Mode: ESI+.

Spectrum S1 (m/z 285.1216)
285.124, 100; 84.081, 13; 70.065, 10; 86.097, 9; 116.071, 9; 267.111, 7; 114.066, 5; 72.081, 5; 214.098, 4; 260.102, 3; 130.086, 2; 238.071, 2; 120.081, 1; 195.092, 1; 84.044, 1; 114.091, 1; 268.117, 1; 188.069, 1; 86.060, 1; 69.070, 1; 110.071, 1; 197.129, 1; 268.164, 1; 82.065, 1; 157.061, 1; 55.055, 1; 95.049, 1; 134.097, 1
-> Mass differences fit H2O to 267.111. By mass alone: 134.097 C9H12N+, 120.081 C8H10N+, 116.071 C5H10NO2+, 86.097 C5H12N+, 86.060 C4H8NO+, 84.081 C5H10N+, 84.044 C4H6NO+, 82.065 C5H8N+, 72.081 C4H10N+, 70.065 C4H8N+, 69.070 C5H9+, 55.055 C4H7+. No formula scored well. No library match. Eluted at 1.7 min.

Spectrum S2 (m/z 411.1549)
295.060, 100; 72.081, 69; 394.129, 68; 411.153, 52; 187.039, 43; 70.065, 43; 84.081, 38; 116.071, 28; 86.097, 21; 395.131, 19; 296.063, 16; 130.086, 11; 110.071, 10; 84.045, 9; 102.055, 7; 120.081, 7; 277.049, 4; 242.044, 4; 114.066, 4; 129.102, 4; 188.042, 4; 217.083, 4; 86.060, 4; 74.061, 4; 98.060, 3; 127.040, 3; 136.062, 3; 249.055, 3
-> Mass differences fit NH3 to 394.129. Ranked ion formulas (unconfirmed): C22H23N2O6+ (score 0.72, explains 85%); C14H27N4O8S+ (score 0.20, explains 91%). If C22H23N2O6+: assigned ions: 394.129 C22H20NO6+, 295.060 C17H11O5+, 277.049 C17H9O4+, 242.044 C13H8NO4+, 187.039 C11H7O3+, 130.086 C6H12NO2+, 129.102 C6H13N2O+, 120.081 C8H10N+, 116.071 C5H10NO2+, 102.055 C4H8NO2+, 86.097 C5H12N+, 84.081 C5H10N+, 84.045 C4H6NO+, 72.081 C4H10N+, 70.065 C4H8N+. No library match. Eluted at 1.8 min.

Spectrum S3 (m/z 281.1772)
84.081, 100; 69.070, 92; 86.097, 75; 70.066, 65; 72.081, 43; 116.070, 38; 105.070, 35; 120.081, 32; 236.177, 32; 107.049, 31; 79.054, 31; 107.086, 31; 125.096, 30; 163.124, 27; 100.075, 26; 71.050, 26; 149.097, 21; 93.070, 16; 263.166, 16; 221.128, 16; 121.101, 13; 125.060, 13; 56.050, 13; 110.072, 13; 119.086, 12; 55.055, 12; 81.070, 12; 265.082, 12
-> Mass differences fit H2O to 263.166. By mass alone: 149.097 C10H13O+, 120.081 C8H10N+, 119.086 C9H11+, 107.086 C8H11+, 105.070 C8H9+, 93.070 C7H9+, 86.097 C5H12N+, 84.081 C5H10N+, 81.070 C6H9+, 79.054 C6H7+, 72.081 C4H10N+, 71.050 C4H7O+, 70.066 C4H8N+, 69.070 C5H9+, 56.050 C3H6N+, 55.055 C4H7+. Ranked ion formulas (unconfirmed): C16H26ClN2+ (score 0.22, explains 71%). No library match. Eluted at 1.7 min.

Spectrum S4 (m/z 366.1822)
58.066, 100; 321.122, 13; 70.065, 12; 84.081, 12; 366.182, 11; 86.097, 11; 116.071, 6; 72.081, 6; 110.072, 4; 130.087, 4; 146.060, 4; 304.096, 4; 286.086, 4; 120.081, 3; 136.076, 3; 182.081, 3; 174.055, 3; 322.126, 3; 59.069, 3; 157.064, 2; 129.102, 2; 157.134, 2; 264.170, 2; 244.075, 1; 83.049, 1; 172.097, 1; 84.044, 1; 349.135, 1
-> By mass alone: 116.071 C5H10NO2+, 86.097 C5H12N+, 84.081 C5H10N+, 72.081 C4H10N+, 70.065 C4H8N+, 58.066 C3H8N+. Ranked ion formulas (unconfirmed): C21H24N3O3+ (score 0.09, explains 86%). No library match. Eluted at 1.9 min.

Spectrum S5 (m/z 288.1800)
288.180, 100 C14H26NO5+ (precursor); 112.076, 48 C6H10NO+ (C8H16O4 lost); 84.081, 31 C5H10N+; 140.071, 28 C7H10NO2+ (C7H16O3 lost); 86.097, 26 C5H12N+; 252.159, 19 C14H22NO3+ (2 H2O lost); 206.154, 18 C13H20NO+ (CH6O4 lost); 101.060, 18 C5H9O2+ (C9H17NO3 lost); 70.065, 17 C4H8N+; 72.081, 15 C4H10N+; 100.076, 14 C5H10NO+ (C9H16O4 lost); 229.098, 14; 234.149, 12 C14H20NO2+ (3 H2O lost); 55.055, 11 C4H7+; 109.101, 11 C8H13+ (C6H13NO5 lost); 170.118, 11 C9H16NO2+ (C5H10O3 lost); 102.055, 10 C4H8NO2+ (C10H18O3 lost); 116.071, 10 C5H10NO2+ (C9H16O3 lost); 156.081, 9 C11H10N+ (C3H16O5 lost); 90.977, 8; 130.123, 7 C7H16NO+ (C7H10O4 lost); 120.081, 7 C8H10N+ (C6H16O5 lost); 144.065, 6 C6H10NO3+ (C8H16O2 lost); 60.081, 6 C3H10N+; 190.123, 6 C12H16NO+ (C2H10O4 lost); 135.080, 6 C9H11O+ (C5H15NO4 lost); 153.090, 6 C9H13O2+ (C5H13NO3 lost); 183.092, 5
-> C14H26NO5+; most likely C14H25NO5 as [M+H]+. No structure assigned. Estimated probability 0.86. Eluted at 1.7 min.

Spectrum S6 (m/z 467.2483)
467.251, 100 C20H36N4NaO7+ (precursor); 70.065, 36 C4H8N+; 84.081, 32 C5H10N+; 116.070, 26 C5H10NO2+; 86.096, 22 C5H12N+; 362.208, 14 C19H28N3O4+ (CH8NNaO3 lost); 72.081, 13 C4H10N+; 136.076, 13 C8H10NO+; 84.044, 13 C4H6NO+; 110.071, 10 C5H8N3+; 120.081, 10 C8H10N+; 129.102, 6 C6H13N2O+; 140.068, 5 C5H11NNaO2+; 130.086, 5 C6H12NO2+; 132.065, 5 C5H10NO3+; 425.238, 5 C18H34N4NaO6+ (C2H2O lost); 127.039, 4 C6H7O3+; 60.045, 4 C2H6NO+; 191.118, 4 C11H15N2O+; 156.076, 4 C6H10N3O2+; 86.060, 4 C4H8NO+; 318.219, 3 C18H28N3O2+ (C2H8NNaO5 lost); 114.066, 3 C4H8N3O+; 81.034, 3 C5H5O+; 264.135, 3 C13H18N3O3+; 197.127, 3 C8H18N2NaO2+; 91.054, 3 C7H7+; 399.451, 3
-> Ion formula probably C20H36N4NaO7+. Another ion of the same compound would help confirm this. Estimated probability 0.77. Eluted at 1.7 min.

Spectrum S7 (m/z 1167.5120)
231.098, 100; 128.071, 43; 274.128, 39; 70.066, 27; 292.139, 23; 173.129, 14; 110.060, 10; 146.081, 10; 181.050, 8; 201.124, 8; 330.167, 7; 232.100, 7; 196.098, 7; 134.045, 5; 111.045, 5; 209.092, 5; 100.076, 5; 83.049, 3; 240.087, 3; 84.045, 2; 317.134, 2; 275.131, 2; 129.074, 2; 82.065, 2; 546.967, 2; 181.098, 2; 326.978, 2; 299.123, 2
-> By mass alone: 146.081 C6H12NO3+, 111.045 C6H7O2+, 70.066 C4H8N+. No formula scored well. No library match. Eluted at 1.7 min.

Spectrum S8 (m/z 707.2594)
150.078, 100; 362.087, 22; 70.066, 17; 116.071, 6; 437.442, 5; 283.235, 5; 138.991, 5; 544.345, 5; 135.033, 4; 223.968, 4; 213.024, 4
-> By mass alone: 116.071 C5H10NO2+, 70.066 C4H8N+. No formula scored well. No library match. Eluted at 1.7 min.

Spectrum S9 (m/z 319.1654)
319.165, 100 C17H23N2O4+ (precursor); 219.113, 23 C12H15N2O2+ (C5H8O2 lost); 86.097, 5 C5H12N+; 84.081, 4 C5H10N+; 119.061, 4 C7H7N2+; 70.066, 3 C4H8N+; 220.116, 3; 101.060, 3 C5H9O2+; 120.081, 2 C8H10N+ (C9H13NO4 lost); 55.055, 2 C4H7+; 116.071, 2 C5H10NO2+; 72.081, 2 C4H10N+; 301.118, 1; 173.129, 1 C8H17N2O2+ (C9H6O2 lost); 110.071, 1; 83.049, 1 C5H7O+; 211.087, 1; 130.086, 1 C6H12NO2+ (C11H11NO2 lost); 231.077, 1 C12H11N2O3+ (C5H12O lost)
-> Ion formula probably C17H23N2O4+. Estimated probability 0.50. Eluted at 1.8 min.
Ranked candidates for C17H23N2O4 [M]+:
- O=C(O)CCCCn1c[n+](CCCCC(=O)O)c2ccccc21 (in silico) 0.15
- something else 0.85

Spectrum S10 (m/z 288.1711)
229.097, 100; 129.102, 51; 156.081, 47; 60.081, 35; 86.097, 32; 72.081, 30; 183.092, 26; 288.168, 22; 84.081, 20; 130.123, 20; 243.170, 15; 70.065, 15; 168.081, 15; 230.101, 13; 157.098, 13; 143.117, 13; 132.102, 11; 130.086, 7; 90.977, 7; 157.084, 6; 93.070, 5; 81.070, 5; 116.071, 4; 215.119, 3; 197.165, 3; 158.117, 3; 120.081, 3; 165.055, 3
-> Mass differences fit C3H9N to 229.097. By mass alone: 156.081 C11H10N+, 93.070 C7H9+, 86.097 C5H12N+, 84.081 C5H10N+, 81.070 C6H9+, 72.081 C4H10N+, 70.065 C4H8N+, 60.081 C3H10N+. Ranked ion formulas (unconfirmed): C16H22N3O2+ (score 0.39, explains 89%). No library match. Eluted at 1.8 min.

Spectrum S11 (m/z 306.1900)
306.190, 100 C14H28NO6+ (precursor); 246.170, 74 C12H24NO4+ (C2H4O2 lost); 228.159, 59 C12H22NO3+ (C2H6O3 lost); 180.102, 47; 84.081, 44 C5H10N+; 210.149, 33 C12H20NO2+ (C2H8O4 lost); 70.065, 29 C4H8N+; 252.160, 24 C14H22NO3+ (3 H2O lost); 86.097, 24 C5H12N+; 161.107, 22; 219.113, 21; 72.081, 20 C4H10N+; 144.066, 19 C6H10NO3+ (C8H18O3 lost); 132.066, 18 C5H10NO3+ (C9H18O3 lost); 116.071, 17 C5H10NO2+ (C9H18O4 lost); 269.190, 15; 62.060, 13 C2H8NO+; 288.180, 12 C14H26NO5+ (H2O lost); 270.170, 11 C14H24NO4+ (2 H2O lost); 114.055, 11 C5H8NO2+ (C9H20O4 lost); 247.174, 10; 97.065, 9 C6H9O+; 229.163, 8; 130.086, 8 C6H12NO2+ (C8H16O4 lost); 234.124, 8 C14H18O3+•; 244.191, 8 C13H26NO3+ (CH2O3 lost); 136.076, 8 C8H10NO+ (C6H18O5 lost); 114.066, 8
-> C14H28NO6+; most likely C14H27NO6 as [M+H]+. No structure assigned. Estimated probability 0.87. Eluted at 1.8 min.

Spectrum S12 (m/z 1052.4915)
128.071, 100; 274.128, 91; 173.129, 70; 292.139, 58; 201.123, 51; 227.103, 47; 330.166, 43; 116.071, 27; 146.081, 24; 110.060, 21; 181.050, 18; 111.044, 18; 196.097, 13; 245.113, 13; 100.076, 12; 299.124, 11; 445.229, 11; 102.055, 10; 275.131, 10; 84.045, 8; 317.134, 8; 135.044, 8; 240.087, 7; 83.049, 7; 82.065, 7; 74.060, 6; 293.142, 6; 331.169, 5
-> By mass alone: 146.081 C6H12NO3+, 116.071 C5H10NO2+, 102.055 C4H8NO2+, 84.045 C4H6NO+, 82.065 C5H8N+, 74.060 C3H8NO+. No formula scored well. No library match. Eluted at 1.9 min.

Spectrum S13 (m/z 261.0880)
188.071, 100 C11H10NO2+ (C2H3NO2 lost); 170.060, 56 C11H8NO+ (C2H5NO3 lost); 261.088, 53 C13H13N2O4+ (precursor); 172.039, 41 C10H6NO2+ (C3H7NO2 lost); 145.076, 27 C9H9N2+ (C4H4O4 lost); 86.097, 18; 243.077, 17 C13H11N2O3+ (H2O lost); 84.081, 17; 201.066, 17 C11H9N2O2+ (C2H4O2 lost); 190.050, 16 C10H8NO3+ (C3H5NO lost); 215.129, 16; 70.066, 11 C4H8N+ (C9H5NO4 lost); 189.073, 9; 72.081, 9; 161.133, 9; 142.065, 8 C10H8N+ (C3H5NO4 lost); 171.065, 7; 144.045, 7 C9H6NO+ (C4H7NO3 lost); 74.024, 7 C2H4NO2+ (C11H9NO2 lost); 120.081, 6 C8H10N+ (C5H3NO4 lost); 173.043, 5; 225.150, 5; 57.071, 5; 98.060, 5 C5H8NO+ (C8H5NO3 lost); 207.139, 5; 119.086, 5 C9H11+ (C4H2N2O4 lost); 170.096, 4; 116.071, 3
-> C13H13N2O4+; most likely C13H12N2O4 as [M+H]+. No structure assigned. Estimated probability 0.83. Eluted at 1.7 min.

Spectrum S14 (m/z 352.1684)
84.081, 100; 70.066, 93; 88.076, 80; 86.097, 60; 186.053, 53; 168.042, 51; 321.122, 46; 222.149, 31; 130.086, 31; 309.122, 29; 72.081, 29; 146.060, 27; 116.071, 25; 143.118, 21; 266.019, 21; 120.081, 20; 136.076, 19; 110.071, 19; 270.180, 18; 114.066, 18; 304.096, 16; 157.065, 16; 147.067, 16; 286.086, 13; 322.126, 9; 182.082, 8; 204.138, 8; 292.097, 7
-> By mass alone: 120.081 C8H10N+, 116.071 C5H10NO2+, 88.076 C4H10NO+, 86.097 C5H12N+, 84.081 C5H10N+, 72.081 C4H10N+, 70.066 C4H8N+. No formula scored well. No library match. Eluted at 1.8 min.

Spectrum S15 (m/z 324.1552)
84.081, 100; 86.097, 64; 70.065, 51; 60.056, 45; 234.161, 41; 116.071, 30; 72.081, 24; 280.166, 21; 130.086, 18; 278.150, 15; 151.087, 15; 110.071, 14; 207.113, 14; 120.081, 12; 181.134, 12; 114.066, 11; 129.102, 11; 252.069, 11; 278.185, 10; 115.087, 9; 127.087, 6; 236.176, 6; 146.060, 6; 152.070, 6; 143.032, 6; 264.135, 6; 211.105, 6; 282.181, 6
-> Mass differences fit CO2 to 280.166, CH2O2 to 278.150. Ranked ion formulas (unconfirmed): C15H22N3O5+ (score 0.82, explains 93%). The first would be C15H21N3O5 as [M+H]+. If C15H22N3O5+: peaks explained: 280.166 C14H22N3O3+, 278.150 C14H20N3O3+, 264.135 C13H18N3O3+, 236.176 C13H22N3O+, 234.161 C13H20N3O+, 207.113 C11H15N2O2+, 181.134 C10H17N2O+, 152.070 C8H10NO2+, 151.087 C8H11N2O+, 146.060 C9H8NO+, 130.086 C6H12NO2+, 129.102 C6H13N2O+, 127.087 C6H11N2O+, 120.081 C8H10N+, 116.071 C5H10NO2+, 115.087 C5H11N2O+, 114.066 C4H8N3O+, 110.071 C5H8N3+, 86.097 C5H12N+, 84.081 C5H10N+, 72.081 C4H10N+, 70.065 C4H8N+. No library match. Eluted at 1.8 min.

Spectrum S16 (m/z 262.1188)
234.124, 100 C12H16N3O2+ (CO lost); 120.081, 29 C8H10N+ (C5H6N2O3 lost); 113.071, 24 C5H9N2O+ (C8H7NO2 lost); 116.071, 20 C5H10NO2+ (C8H6N2O lost); 235.127, 15; 262.119, 10 C13H16N3O3+ (precursor); 70.065, 9 C4H8N+ (C9H8N2O3 lost); 150.055, 5 C8H8NO2+ (C5H8N2O lost); 84.081, 5 C5H10N+ (C8H6N2O3 lost); 86.060, 4 C4H8NO+ (C9H8N2O2 lost); 68.050, 4; 233.092, 4; 176.071, 4; 97.076, 3; 203.082, 3; 86.096, 3; 85.076, 3; 71.061, 3; 164.071, 2; 215.118, 2; 56.050, 2; 191.081, 2; 72.081, 2; 191.107, 2; 187.123, 2; 57.070, 2; 205.097, 2; 209.117, 2
-> Ion formula probably C13H16N3O3+. Estimated probability 0.66. Eluted at 1.9 min.

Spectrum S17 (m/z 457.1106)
70.066, 100 C4H8N+; 86.097, 78 C5H12N+; 84.045, 67 C4H6NO+; 84.081, 66 C5H10N+; 325.175, 62; 72.081, 59 C4H10N+; 243.087, 57; 439.101, 54 C17H20N4O8P+ (H2O lost); 116.071, 46 C5H10NO2+; 359.135, 43 C17H19N4O5+ (H3PO4 lost); 128.071, 33 C6H10NO2+; 81.034, 27 C5H5O+; 102.055, 26 C4H8NO2+; 111.044, 23 C6H7O2+; 129.102, 22 C6H13N2O+; 101.071, 20 C4H9N2O+; 99.044, 19 C5H7O2+; 110.071, 17 C5H8N3+; 110.060, 17 C6H8NO+; 74.060, 17 C3H8NO+; 326.179, 11; 83.049, 10 C5H7O+; 69.034, 10 C4H5O+; 86.060, 10 C4H8NO+; 82.065, 9 C5H8N+; 130.087, 8 C6H12NO2+; 114.066, 8 C4H8N3O+; 120.065, 8 C4H10NO3+
-> Tentatively flavin mononucleotide, Cc1cc2nc3c(O)nc(=O)nc-3n(CC(O)C(O)C(O)COP(=O)(O)O)c2cc1C (C17H21N4O9P, [M+H]+). Likely class: Pteridines and derivatives. Estimated probability 0.59. Eluted at 1.8 min.
Ranked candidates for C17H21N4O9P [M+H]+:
- flavin mononucleotide, Cc1cc2nc3c(O)nc(=O)nc-3n(CC(O)C(O)C(O)COP(=O)(O)O)c2cc1C 0.59
- Cc1cc2nc3c(=O)[nH]c(=O)nc-3n(CC(O)C(OP(=O)(O)O)C(O)CO)c2cc1C 0.14
- Cc1cc2nc3c(=O)[nH]c(=O)nc-3n(CC(O)C(O)C(CO)OP(=O)(O)O)c2cc1C 0.09
- Cc1ccc2c(nc3c(=O)[nH]c(=O)nc-3n2CC(O)C(O)C(O)COP(=O)(O)O)c1C 0.06
- Cc1cc2nc3c(=O)n(P(=O)(O)O)c(=O)nc-3n(CC(O)C(O)C(O)CO)c2cc1C 0.05
- something else 0.07

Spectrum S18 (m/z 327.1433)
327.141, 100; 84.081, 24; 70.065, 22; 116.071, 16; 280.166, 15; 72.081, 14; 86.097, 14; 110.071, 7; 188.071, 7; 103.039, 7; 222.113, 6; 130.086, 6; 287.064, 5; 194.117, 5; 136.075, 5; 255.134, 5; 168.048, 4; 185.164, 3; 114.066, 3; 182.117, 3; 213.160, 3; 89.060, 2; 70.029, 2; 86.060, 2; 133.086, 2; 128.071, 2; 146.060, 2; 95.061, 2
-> By mass alone: 116.071 C5H10NO2+, 103.039 C4H7O3+, 95.061 C5H7N2+, 89.060 C4H9O2+, 86.097 C5H12N+, 86.060 C4H8NO+, 84.081 C5H10N+, 72.081 C4H10N+, 70.065 C4H8N+, 70.029 C3H4NO+. No formula scored well. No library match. Eluted at 1.7 min.

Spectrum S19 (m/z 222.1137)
105.070, 100 C8H9+ (C4H7NO3 lost); 222.113, 82 C12H16NO3+ (precursor); 119.049, 46 C8H7O+ (C4H9NO2 lost); 178.123, 38 C11H16NO+ (CO2 lost); 58.066, 35 C3H8N+ (C9H8O3 lost); 120.081, 28 C8H10N+ (C4H6O3 lost); 84.081, 22 C5H10N+ (C7H6O3 lost); 101.060, 22 C5H9O2+ (C7H7NO lost); 163.039, 17 C9H7O3+ (C3H9N lost); 91.054, 16 C7H7+ (C5H9NO3 lost); 130.065, 14 C9H8N+ (C3H8O3 lost); 176.071, 13 C10H10NO2+ (C2H6O lost); 90.977, 10; 70.065, 10 C4H8N+ (C8H8O3 lost); 199.996, 9; 189.138, 9; 106.073, 8; 55.055, 8 C4H7+ (C8H9NO3 lost); 135.044, 8 C8H7O2+ (C4H9NO lost); 126.055, 8 C6H8NO2+ (C6H8O lost); 204.138, 8; 122.096, 8 C8H12N+ (C4H4O3 lost); 176.981, 7; 177.121, 7; 163.075, 7 C10H11O2+ (C2H5NO lost); 159.091, 6; 192.101, 6 C11H14NO2+ (CH2O lost); 188.070, 5 C11H10NO2+ (CH6O lost)
-> Ion formula probably C12H16NO3+. A better scan would help confirm this. Estimated probability 0.71. Eluted at 1.8 min.

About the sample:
Species: Mus musculus
Acquired on: Q Exactive
Study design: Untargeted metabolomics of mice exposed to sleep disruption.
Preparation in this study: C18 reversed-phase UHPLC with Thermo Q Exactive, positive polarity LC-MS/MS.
Strain: C57BL/6N
Treatment: sleep disruption (group not specified)
Method: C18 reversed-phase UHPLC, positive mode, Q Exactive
Study: ONR MouseStudy
